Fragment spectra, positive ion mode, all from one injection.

{"Spectrum": "S1", "PrecursorMz": 543.4242, "ChargeState": "1+", "mass_to_charge": [112.1121, 129.1381, 163.8057, 175.1232, 176.1068, 247.1803, 253.1961, 264.2076, 271.2038, 280.2272, 297.2535, 298.2371, 311.0956, 351.3000, 369.3109, 373.0951, 407.3707, 408.3558, 425.3857, 472.3511, 504.9261, 525.4163, 526.3985, 543.4261], "i": [65, 8, 6, 29, 146, 164, 60, 7, 7, 14, 53, 28, 11, 24, 37, 7, 11, 7, 9, 75, 7, 35, 38, 999], "label": ["C7H14N+", "C7H17N2+", "", "C11H15N2+", "C11H14NO+", "C15H23N2O+", "", "C15H26N3O+", "", "C17H30NO2+", "C17H33N2O2+", "C17H32NO3+", "", "C21H39N2O2+", "C21H41N2O3+", "", "", "", "C24H49N4O2+", "", "", "C32H53N4O2+", "C32H52N3O3+", "C32H55N4O3+ precursor"]}
Assignment: Best ion formula, uncertain: C32H55N4O3+. (p = 0.64). Observed at 296 s.

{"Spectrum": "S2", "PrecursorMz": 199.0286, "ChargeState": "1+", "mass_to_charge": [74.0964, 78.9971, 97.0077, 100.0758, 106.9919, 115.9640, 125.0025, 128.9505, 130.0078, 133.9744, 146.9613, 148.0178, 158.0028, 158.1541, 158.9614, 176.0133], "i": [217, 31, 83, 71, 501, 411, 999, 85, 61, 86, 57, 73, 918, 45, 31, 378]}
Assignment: Likely inorganic or metal-containing ion. A better scan would help confirm this. (p = 0.78). Observed at 296 s.

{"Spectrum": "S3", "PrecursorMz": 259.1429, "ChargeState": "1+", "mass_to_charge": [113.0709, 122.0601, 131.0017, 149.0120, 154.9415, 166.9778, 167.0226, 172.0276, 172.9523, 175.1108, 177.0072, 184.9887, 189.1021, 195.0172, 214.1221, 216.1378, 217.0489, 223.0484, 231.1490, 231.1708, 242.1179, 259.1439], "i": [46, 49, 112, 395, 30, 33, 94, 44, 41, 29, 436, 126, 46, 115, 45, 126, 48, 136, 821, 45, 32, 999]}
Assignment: Best ion formula, uncertain: C15H19N2O2+. Observed at 300 s.

{"Spectrum": "S4", "PrecursorMz": 455.2230, "ChargeState": "1+", "mass_to_charge": [71.0494, 97.1016, 122.1095, 125.0959, 171.1011, 189.1120, 211.0938, 245.1377, 267.1198, 285.1179, 336.1258, 339.8584, 455.2238], "i": [19, 20, 22, 52, 25, 124, 633, 138, 505, 40, 21, 22, 999], "label": ["", "", "", "C8H13O+", "", "C9H17O4+", "C9H16NaO4+", "C12H21O5+", "C12H20NaO5+", "C10H21O9+", "", "", "C21H36NaO9+ precursor"]}
Assignment: Best ion formula, uncertain: C21H36NaO9+. Observed at 302 s.

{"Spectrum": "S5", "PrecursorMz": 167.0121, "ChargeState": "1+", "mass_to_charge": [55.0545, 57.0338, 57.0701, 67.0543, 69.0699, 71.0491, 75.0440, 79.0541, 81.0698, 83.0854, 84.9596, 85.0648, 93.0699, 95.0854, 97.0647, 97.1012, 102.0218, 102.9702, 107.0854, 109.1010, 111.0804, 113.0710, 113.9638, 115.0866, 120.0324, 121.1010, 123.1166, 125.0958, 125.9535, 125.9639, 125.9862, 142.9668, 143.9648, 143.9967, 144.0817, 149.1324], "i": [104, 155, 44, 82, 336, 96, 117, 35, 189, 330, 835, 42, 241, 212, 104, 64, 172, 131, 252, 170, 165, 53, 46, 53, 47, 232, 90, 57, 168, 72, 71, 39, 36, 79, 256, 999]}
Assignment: Likely inorganic or metal-containing ion. A better scan would help confirm this. (p = 0.78). Observed at 302 s.

{"Spectrum": "S6", "PrecursorMz": 185.1529, "ChargeState": "1+", "mass_to_charge": [55.0546, 57.0337, 57.0702, 67.0544, 69.0699, 71.0492, 71.0856, 79.0541, 81.0698, 83.0492, 83.0854, 84.9596, 85.0648, 85.1012, 93.0699, 95.0855, 97.0648, 97.1011, 107.0855, 109.1012, 111.0803, 115.0753, 115.0866, 120.9647, 121.1011, 123.1167, 125.0960, 125.1323, 143.9192, 143.9807, 149.1324, 167.1430, 185.1520], "i": [155, 51, 156, 67, 506, 71, 114, 32, 151, 39, 545, 63, 72, 37, 254, 176, 199, 108, 261, 191, 204, 44, 37, 49, 208, 72, 93, 78, 32, 32, 999, 435, 46], "label": ["C4H7+", "C3H5O+", "C4H9+", "C5H7+", "C5H9+", "C4H7O+", "C5H11+", "", "C6H9+", "", "C6H11+", "", "C5H9O+", "", "C7H9+", "C7H11+", "C6H9O+", "C7H13+", "C8H11+", "C8H13+", "C7H11O+", "C6H11O2+", "", "", "C9H13+", "C9H15+", "C8H13O+", "C9H17+", "", "", "C11H17+", "C11H19O+", "C11H21O2+ precursor"]}
Assignment: Likely delta-Undecalactone, CCCCCCC1CCCC(=O)O1 or a close isomer (C11H20O2, [M+H]+). (p = 0.73). Observed at 303 s.
Candidates, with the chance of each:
- 0.12 delta-Undecalactone, CCCCCCC1CCCC(=O)O1 as [M+H]+
- 0.05 3S-hydroxy-undecanoic acid, CCCCCCCCC(O)CC(=O)O as [M+H-H2O]+
- 0.05 gamma-Undecalactone, CCCCCCCC1CCC(=O)O1 as [M+H]+
- 0.04 CCCCCCC1(C)CCC(=O)O1 as [M+H]+
- 0.74 none of these

{"Spectrum": "S7", "PrecursorMz": 495.2928, "ChargeState": "1+", "mass_to_charge": [58.0235, 81.0701, 85.0648, 95.0856, 109.0649, 110.8484, 123.0806, 131.0858, 133.1012, 143.0704, 145.1005, 147.1166, 161.0959, 177.0907, 191.1071, 222.9509, 245.1894, 251.1788, 255.8781, 269.1896, 271.1703, 285.1837, 287.2001, 289.1794, 299.1630, 317.1734, 335.1845, 402.4263, 459.2747, 477.2869, 495.2958], "i": [37, 59, 49, 53, 178, 45, 69, 66, 49, 393, 63, 72, 42, 805, 318, 55, 63, 186, 46, 999, 85, 77, 179, 195, 111, 194, 76, 47, 67, 171, 54], "label": ["", "C6H9+", "C5H9O+", "C7H11+", "C7H9O+", "", "C8H11O+", "C10H11+", "C10H13+", "C7H11O3+", "C11H13+", "C11H15+", "C11H13O+", "C11H13O2+", "C12H15O2+", "", "C17H25O+", "C19H23+", "", "C19H25O+", "", "", "C19H27O2+", "C18H25O3+", "", "", "C19H27O5+", "", "C27H39O6+", "", "C27H43O8+ precursor"]}
Assignment: Best ion formula, uncertain: C27H43O8+. (p = 0.80). Observed at 304 s.

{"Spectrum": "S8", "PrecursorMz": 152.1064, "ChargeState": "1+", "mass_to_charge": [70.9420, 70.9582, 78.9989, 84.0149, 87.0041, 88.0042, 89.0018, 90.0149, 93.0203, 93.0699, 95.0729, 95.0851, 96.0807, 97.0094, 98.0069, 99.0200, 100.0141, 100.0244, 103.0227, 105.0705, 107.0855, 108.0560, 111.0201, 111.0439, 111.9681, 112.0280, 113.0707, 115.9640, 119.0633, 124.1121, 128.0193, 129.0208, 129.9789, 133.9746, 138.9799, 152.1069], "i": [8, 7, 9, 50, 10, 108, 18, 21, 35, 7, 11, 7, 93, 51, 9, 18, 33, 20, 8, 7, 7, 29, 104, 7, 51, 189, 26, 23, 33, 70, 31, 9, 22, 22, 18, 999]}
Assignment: Best ion formula, uncertain: C9H14NO+. The call may need more than this one scan. Observed at 304 s.

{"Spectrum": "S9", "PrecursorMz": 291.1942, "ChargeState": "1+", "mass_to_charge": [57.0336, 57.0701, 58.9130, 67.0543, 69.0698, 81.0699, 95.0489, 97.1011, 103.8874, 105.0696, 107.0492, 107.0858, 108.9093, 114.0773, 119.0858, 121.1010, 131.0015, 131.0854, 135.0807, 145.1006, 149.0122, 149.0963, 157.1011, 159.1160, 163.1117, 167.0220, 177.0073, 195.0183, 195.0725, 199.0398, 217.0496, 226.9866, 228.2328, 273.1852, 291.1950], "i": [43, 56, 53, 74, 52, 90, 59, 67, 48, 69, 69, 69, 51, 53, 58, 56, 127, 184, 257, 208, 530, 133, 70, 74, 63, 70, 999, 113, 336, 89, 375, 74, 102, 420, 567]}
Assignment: Composition C18H27O3+; not identified further. A better scan would help confirm this. Observed at 305 s.

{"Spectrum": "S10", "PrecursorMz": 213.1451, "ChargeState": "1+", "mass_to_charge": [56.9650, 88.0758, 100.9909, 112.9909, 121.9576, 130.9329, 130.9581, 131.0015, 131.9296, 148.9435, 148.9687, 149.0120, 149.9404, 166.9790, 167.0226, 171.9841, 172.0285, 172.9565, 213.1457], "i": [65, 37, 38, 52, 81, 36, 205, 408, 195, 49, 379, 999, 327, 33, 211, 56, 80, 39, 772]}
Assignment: Likely inorganic or metal-containing ion. A better scan would help confirm this. (p = 0.74). Observed at 305 s.

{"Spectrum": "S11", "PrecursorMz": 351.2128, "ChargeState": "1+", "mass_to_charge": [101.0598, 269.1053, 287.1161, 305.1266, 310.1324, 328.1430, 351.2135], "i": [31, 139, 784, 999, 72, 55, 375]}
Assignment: Best ion formula, uncertain: C18H32NaO5+. A better scan would help confirm this. Much of the strong signal is not assigned to this ion. Observed at 306 s.

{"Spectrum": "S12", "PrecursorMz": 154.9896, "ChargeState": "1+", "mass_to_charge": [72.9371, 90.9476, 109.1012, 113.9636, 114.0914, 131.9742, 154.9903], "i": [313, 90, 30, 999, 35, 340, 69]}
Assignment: Likely inorganic or metal-containing ion. (p = 0.80). Observed at 306 s.

{"Spectrum": "S13", "PrecursorMz": 115.0861, "ChargeState": "1+", "mass_to_charge": [56.0498, 58.0654, 87.0916, 115.0865], "i": [26, 208, 137, 999], "label": ["C3H6N+", "C3H8N+", "C4H11N2+", "C5H11N2O+ precursor"]}
Assignment: [M+H]+ of C5H10N2O; best candidate, uncertain: 1,3-Dimethyl-2-imidazolidinone, CN1CCN(C)C1=O. (p = 0.68). Observed at 307 s.
Candidates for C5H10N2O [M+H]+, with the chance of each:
- 0.68 1,3-Dimethyl-2-imidazolidinone, CN1CCN(C)C1=O
- 0.07 1-methylpiperazin-2-one, CN1CCNCC1=O
- 0.25 none of these

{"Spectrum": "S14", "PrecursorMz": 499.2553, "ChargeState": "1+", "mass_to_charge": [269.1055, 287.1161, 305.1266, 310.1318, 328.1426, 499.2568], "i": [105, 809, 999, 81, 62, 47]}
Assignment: Formula candidates: C29H36N2NaO4+, score 0.17. Observed at 307 s.

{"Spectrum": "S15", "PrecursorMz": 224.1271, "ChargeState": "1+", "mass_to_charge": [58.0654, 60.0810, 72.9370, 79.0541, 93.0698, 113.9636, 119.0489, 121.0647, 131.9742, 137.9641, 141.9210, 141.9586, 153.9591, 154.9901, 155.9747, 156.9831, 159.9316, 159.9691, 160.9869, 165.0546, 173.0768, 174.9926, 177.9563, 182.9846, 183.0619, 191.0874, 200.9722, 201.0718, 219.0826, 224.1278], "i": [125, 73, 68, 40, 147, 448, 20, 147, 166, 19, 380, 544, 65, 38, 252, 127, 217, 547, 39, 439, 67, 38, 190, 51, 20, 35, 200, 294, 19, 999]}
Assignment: Best ion formula, uncertain: C12H18NO3+. The call may need more than this one scan. Much of the strong signal is not assigned to this ion. Observed at 309 s.

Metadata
Sample origin: Equus asinus
Instrument: Q Exactive
Run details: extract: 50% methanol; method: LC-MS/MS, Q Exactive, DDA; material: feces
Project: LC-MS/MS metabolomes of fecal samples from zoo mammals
